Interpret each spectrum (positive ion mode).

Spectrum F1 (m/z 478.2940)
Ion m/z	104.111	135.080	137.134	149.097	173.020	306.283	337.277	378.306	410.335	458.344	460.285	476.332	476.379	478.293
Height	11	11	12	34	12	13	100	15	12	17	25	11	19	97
assignment	-	-	C10H17+	C10H13O+	-	C20H36NO+	C21H37O3+	C23H40NO3+	-	-	C23H43NO6P+	-	-	precursor
Call: Best ion formula, uncertain: C23H45NO7P+. Likely class: Glycerophospholipids. Retention time: 433 s.

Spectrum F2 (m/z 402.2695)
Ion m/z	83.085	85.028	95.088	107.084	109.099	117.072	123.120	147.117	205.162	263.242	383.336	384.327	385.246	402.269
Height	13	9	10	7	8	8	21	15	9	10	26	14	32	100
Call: Precursor loses NH3 to 385.246. Fragments with one fitting formula: 95.088 C7H11+, 83.085 C6H11+. Retention time: 434 s.

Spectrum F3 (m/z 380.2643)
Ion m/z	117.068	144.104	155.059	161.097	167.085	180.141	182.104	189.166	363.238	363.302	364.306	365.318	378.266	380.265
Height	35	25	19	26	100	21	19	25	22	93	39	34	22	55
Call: Precursor loses NH3 to 363.238. Retention time: 434 s.

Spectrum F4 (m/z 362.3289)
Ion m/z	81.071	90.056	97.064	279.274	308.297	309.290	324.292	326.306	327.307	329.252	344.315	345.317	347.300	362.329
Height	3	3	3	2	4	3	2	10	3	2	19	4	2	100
assignment	C6H9+	C3H8NO2+	C6H9O+	C19H35O+	C20H38NO+	-	-	C20H40NO2+	-	-	C20H42NO3+	-	-	precursor
Call: Best ion formula, uncertain: C20H44NO4+. Retention time: 435 s.

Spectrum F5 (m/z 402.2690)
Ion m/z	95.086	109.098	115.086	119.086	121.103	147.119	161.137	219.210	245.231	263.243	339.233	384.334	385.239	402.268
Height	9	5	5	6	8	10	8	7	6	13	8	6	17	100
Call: Fragments with one fitting formula: 121.103 C9H13+, 115.086 C5H11N2O+. Retention time: 435 s.

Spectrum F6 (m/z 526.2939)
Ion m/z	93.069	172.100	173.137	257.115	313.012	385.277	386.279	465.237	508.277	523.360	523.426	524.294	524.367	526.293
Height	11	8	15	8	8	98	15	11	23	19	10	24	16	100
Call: Best ion formula, uncertain: C27H45NO7P+. Retention time: 435 s.

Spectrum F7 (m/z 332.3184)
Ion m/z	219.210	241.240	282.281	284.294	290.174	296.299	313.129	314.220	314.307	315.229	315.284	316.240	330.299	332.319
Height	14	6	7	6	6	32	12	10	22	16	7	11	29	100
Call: Best ion formula, uncertain: C19H42NO3+. Retention time: 435 s.

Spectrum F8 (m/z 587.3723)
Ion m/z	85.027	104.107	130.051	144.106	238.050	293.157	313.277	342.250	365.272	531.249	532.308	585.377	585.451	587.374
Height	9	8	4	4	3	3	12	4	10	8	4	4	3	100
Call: Fragments with one fitting formula: 104.107 C5H14NO+. Retention time: 435 s.

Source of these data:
Organism or sample type: Mus musculus
Acquired on: maXis
Preparation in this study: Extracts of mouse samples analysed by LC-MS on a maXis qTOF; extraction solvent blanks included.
Genotype: Cd8a knockout
Model: MUP-uPA
Study: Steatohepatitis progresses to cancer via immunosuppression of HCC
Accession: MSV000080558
